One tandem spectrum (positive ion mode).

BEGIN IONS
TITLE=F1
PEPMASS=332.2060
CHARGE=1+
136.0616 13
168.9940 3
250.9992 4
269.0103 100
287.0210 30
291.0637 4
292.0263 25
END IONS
Ion formula probably C16H30NO6+. This scan alone may not settle the call. Much of the strong signal is not assigned to this ion. Elutes at 157 s.

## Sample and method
Organism: Alternaria
MS platform: Q Exactive
Preparation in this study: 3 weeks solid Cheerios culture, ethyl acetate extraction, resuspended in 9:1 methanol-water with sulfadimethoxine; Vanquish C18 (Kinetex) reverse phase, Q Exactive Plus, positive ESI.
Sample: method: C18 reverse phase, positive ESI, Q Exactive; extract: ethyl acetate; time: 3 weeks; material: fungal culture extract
Study: Chemical and Genetic Fungal Diversity
